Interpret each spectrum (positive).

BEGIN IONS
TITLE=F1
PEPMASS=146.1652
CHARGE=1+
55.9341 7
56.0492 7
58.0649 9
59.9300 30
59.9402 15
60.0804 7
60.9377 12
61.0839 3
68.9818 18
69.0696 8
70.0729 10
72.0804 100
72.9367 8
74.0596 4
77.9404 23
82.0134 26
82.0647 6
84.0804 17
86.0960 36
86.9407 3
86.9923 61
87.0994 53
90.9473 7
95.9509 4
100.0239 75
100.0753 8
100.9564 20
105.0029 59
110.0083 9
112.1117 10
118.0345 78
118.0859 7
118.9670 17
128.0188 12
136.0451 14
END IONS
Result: Tentative composition C7H20N3+. This spectrum alone may not be enough to confirm it. Some main peaks are unassigned, so the spectrum may be mixed. It comes off at 0.7 min.

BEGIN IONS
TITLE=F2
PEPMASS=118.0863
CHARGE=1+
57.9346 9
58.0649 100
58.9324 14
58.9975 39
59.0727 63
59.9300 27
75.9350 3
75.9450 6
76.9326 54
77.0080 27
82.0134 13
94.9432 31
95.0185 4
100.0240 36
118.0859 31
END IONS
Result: Composition C5H12NO2+; not identified further. Some main peaks are unassigned, so the spectrum may be mixed. It comes off at 0.7 min.

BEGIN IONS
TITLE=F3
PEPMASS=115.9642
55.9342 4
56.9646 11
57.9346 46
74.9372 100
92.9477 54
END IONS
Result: Likely nickel adduct ion: NiC2H4NO+. It comes off at 0.7 min.

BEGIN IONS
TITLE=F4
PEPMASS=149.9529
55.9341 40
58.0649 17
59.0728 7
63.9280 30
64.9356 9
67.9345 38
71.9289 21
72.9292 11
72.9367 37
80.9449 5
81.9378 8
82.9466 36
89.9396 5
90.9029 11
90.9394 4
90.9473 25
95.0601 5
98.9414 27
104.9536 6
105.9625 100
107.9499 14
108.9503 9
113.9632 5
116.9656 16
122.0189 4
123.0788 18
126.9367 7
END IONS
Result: Neutral losses: CO2 to 105.9625. It comes off at 0.7 min.

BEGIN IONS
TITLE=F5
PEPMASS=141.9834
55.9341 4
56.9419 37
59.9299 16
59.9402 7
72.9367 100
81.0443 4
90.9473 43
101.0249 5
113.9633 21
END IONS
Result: Reads as inorganic or metal-containing ion. It comes off at 0.7 min.

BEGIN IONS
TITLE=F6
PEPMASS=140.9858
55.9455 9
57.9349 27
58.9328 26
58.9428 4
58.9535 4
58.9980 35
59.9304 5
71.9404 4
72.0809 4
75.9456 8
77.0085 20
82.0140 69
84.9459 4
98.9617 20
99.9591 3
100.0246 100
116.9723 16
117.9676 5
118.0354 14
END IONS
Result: Likely magnesium adduct ion: MgC4H5O2S+. It comes off at 0.7 min.

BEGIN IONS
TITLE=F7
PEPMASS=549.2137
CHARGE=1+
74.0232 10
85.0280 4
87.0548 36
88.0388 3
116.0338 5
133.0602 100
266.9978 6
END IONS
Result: Candidate ion formulas, none certain: C19H37N2O16+ (100% of fragment height). Low-mass fragments fit 116.0338 C4H6NO3+, 87.0548 C3H7N2O+, 74.0232 C2H4NO2+. It comes off at 0.8 min.

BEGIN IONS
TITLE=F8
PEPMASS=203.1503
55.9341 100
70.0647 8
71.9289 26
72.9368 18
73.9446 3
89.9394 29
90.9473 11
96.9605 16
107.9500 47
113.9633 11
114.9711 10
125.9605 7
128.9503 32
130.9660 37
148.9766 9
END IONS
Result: Tentative composition C8H19N4O2+. This spectrum alone may not be enough to confirm it. Some main peaks are unassigned, so the spectrum may be mixed. It comes off at 0.8 min.

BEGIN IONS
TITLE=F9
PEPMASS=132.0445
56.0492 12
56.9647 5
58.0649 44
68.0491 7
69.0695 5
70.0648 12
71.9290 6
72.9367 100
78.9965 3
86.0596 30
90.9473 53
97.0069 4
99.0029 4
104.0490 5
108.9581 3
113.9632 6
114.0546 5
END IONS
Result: Composition C8H6NO+; not identified further. May be an in-source fragment. Some main peaks are unassigned, so the spectrum may be mixed. It comes off at 0.9 min.

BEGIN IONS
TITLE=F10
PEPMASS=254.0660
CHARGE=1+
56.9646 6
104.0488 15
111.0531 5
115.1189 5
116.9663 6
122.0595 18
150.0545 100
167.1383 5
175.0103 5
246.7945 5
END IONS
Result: Ion C11H12NO6+, likely [M+H]+ of C11H11NO6; structure open. It comes off at 0.9 min.
Ranked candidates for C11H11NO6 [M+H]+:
  4-[bis(carboxymethyl)amino]benzoic acid, O=C(O)CN(CC(=O)O)c1ccc(C(=O)O)cc1 0.12
  2-[bis(carboxymethyl)amino]benzoic acid, O=C(O)CN(CC(=O)O)c1ccccc1C(=O)O 0.08
  not listed 0.80
Peak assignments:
  150.0545 = C8H8NO2+
  122.0595 = C7H8NO+
  104.0488 = C7H6N+

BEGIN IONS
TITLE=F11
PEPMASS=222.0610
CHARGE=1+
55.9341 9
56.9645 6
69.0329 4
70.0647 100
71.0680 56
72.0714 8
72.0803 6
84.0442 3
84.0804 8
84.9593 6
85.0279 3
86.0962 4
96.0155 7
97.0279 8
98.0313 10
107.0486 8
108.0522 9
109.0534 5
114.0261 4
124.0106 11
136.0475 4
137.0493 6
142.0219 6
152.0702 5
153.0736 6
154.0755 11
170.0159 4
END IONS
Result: Composition C7H12NO7+; not identified further. A better scan would help confirm this. It comes off at 1.0 min.
Peak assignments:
  97.0279 = C5H5O2+
  69.0329 = C4H5O+

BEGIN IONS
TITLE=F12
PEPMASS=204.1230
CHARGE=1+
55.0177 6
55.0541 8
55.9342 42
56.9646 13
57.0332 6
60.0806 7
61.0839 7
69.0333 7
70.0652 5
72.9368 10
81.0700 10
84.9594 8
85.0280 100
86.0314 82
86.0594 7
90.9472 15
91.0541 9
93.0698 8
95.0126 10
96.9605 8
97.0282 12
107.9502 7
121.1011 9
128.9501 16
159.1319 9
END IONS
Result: Composition C9H18NO4+; not identified further. Some main peaks are unassigned, so the spectrum may be mixed. It comes off at 1.0 min.

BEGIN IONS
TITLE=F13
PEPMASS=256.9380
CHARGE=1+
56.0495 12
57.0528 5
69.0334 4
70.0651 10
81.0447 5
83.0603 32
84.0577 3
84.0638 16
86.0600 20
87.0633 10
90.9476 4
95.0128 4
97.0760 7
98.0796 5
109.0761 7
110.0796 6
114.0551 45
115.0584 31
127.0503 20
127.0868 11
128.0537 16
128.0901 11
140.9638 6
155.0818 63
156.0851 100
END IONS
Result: Low-mass fragments fit 56.0495 C3H6N+. It comes off at 1.0 min.

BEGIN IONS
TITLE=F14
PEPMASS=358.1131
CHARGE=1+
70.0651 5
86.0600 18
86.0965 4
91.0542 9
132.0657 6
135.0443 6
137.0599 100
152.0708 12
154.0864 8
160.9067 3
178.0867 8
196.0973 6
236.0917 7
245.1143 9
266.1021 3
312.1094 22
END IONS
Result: Tentative composition C15H20NO9+. This spectrum alone may not be enough to confirm it. It comes off at 1.0 min.
Peak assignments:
  236.0917 = C12H14NO4+
  178.0867 = C10H12NO2+
  154.0864 = C8H12NO2+
  152.0708 = C8H10NO2+
  137.0599 = C8H9O2+
  135.0443 = C8H7O2+
  132.0657 = C5H10NO3+
  91.0542 = C7H7+
  86.0600 = C4H8NO+
  70.0651 = C4H8N+

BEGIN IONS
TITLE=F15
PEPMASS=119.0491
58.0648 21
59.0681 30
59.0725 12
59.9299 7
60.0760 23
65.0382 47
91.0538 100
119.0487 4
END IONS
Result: Composition C8H7O+; not identified further. It comes off at 1.0 min.
Ranked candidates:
  Phenylacetic acid, O=C(O)Cc1ccccc1 as [M+H-H2O]+ 0.30
  Benzofuran, c1ccc2occc2c1 as [M+H]+ 0.14
  not listed 0.56
Peak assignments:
  119.0487 = precursor
  91.0538 = C7H7+ (CO lost)
  65.0382 = C5H5+ (C3H2O lost)

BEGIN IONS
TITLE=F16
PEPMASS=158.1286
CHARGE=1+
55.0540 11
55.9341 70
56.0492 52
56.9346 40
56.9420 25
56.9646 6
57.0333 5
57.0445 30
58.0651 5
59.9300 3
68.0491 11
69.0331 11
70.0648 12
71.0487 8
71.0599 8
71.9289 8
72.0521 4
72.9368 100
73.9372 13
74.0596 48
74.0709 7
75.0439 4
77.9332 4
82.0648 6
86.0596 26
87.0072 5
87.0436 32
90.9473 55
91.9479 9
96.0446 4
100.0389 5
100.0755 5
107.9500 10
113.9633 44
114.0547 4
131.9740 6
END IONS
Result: Low-mass fragments fit 87.0436 C4H7O2+, 86.0596 C4H8NO+, 82.0648 C5H8N+, 74.0709 C2H8N3+, 74.0596 C3H8NO+, 71.0599 C3H7N2+, 71.0487 C4H7O+, 70.0648 C4H8N+, 69.0331 C4H5O+, 68.0491 C4H6N+, 57.0445 C2H5N2+, 56.0492 C3H6N+, 55.0540 C4H7+. It comes off at 1.0 min.

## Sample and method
Organism: Piper fimbriulatum
This injection: method: Orbitrap ID-X, LC-MS/MS
Dataset: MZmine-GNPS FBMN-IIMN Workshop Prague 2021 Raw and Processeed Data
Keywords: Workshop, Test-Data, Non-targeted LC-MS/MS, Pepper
